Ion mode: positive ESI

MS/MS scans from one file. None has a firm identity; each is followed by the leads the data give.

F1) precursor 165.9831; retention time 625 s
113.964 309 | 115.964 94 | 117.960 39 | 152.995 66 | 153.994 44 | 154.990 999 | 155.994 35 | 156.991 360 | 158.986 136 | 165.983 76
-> Likely inorganic or metal-containing ion. This scan alone may not settle the call.

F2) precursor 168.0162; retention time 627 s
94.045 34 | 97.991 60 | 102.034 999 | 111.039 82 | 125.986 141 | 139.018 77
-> Likely inorganic or metal-containing ion. This scan alone may not settle the call.

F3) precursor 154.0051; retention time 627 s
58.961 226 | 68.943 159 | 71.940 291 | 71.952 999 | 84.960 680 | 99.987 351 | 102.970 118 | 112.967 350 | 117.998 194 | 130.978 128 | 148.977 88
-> Likely inorganic or metal-containing ion.

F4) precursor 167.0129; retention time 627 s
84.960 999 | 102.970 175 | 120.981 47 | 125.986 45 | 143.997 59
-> Likely inorganic or metal-containing ion.

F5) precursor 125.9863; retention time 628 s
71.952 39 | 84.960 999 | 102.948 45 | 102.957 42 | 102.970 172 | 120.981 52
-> Likely calcium adduct ion: CaC3H4NO2+.

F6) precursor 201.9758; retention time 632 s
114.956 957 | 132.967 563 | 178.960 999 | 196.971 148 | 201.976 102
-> Likely inorganic or metal-containing ion.

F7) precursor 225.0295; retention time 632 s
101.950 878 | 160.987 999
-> Likely inorganic or metal-containing ion. This scan alone may not settle the call.

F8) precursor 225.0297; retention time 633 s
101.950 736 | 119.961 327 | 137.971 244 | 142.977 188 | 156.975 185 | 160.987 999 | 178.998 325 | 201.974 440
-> Likely inorganic or metal-containing ion.

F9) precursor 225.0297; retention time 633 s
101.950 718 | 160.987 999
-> Likely inorganic or metal-containing ion. This scan alone may not settle the call.

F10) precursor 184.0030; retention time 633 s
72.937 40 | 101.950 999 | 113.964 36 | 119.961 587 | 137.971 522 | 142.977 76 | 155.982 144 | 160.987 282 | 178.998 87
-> Likely inorganic or metal-containing ion.

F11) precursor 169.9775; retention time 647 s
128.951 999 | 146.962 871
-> Likely inorganic or metal-containing ion. This scan alone may not settle the call.

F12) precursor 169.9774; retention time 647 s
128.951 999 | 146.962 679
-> Likely inorganic or metal-containing ion. This scan alone may not settle the call.

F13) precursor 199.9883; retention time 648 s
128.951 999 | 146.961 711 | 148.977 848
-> Likely inorganic or metal-containing ion.

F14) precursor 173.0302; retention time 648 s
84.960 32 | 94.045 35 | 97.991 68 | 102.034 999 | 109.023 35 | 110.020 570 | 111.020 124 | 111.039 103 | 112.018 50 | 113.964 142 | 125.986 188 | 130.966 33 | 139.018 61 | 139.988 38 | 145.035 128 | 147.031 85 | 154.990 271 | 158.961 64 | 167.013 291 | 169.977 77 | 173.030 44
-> Mass differences fit CO to 145.035. No confident formula. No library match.

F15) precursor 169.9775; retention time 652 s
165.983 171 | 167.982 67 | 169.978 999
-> Likely inorganic or metal-containing ion. This scan alone may not settle the call.
